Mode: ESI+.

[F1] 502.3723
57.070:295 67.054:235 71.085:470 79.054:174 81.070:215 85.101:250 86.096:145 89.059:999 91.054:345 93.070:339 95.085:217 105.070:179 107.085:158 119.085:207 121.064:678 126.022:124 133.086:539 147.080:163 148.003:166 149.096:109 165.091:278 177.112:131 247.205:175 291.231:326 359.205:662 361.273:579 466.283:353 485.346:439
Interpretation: Tentatively CCCCCCCCCc1ccc(OCCOCCOCCOCCOCCOCCO)cc1 (C27H48O7, [M+NH4]+). (p = 0.54). Eluted at 187 s.
Ranked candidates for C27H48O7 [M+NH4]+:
  CCCCCCCCCc1ccc(OCCOCCOCCOCCOCCOCCO)cc1 0.54
  CCCCCCC(C)(C)c1ccc(OCCOCCOCCOCCOCCOCCO)cc1 0.05
  none of these 0.41
Assigned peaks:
  m/z 57.070 C4H9+
  m/z 67.054 C5H7+
  m/z 71.085 C5H11+
  m/z 79.054 C6H7+
  m/z 81.070 C6H9+
  m/z 85.101 C6H13+
  m/z 91.054 C7H7+
  m/z 93.070 C7H9+
  m/z 95.085 C7H11+
  m/z 105.070 C8H9+
  m/z 107.085 C8H11+
  m/z 119.085 C9H11+
  m/z 121.064 C8H9O+
  m/z 147.080 C10H11O+
  m/z 149.096 C10H13O+
  m/z 165.091 C10H13O2+
  m/z 247.205 C17H27O+
  m/z 359.205 C18H31O7+
  m/z 485.346 C27H49O7+ (loss of NH3)

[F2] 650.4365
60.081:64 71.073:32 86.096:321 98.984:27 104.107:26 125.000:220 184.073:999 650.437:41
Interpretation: Probably PC 25:1;O, C33H65NO9P, as [M]+. (p = 0.70). Eluted at 191 s.
Assigned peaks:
  m/z 60.081 C3H10N+
  m/z 86.096 C5H12N+
  m/z 125.000 C2H6O4P+
  m/z 184.073 C5H15NO4P+
  m/z 650.437 precursor

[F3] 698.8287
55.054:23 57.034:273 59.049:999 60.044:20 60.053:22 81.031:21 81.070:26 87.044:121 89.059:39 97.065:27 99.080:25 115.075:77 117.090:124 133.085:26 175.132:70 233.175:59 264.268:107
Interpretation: Fragments with one fitting formula: 115.075 C6H11O2+, 87.044 C4H7O2+, 59.049 C3H7O+, 57.034 C3H5O+. Eluted at 230 s.

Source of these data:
Species: Mus musculus
MS platform: Q Exactive
Study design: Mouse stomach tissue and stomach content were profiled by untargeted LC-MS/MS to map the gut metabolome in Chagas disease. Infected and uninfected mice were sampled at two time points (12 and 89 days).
Sample: time: 89 days; material: stomach tissue; stomach position: right; health: uninfected; method: C8 reverse phase, positive ESI, Q Exactive Plus, ddMS2
Project: Mice GIMap Stomach Positive
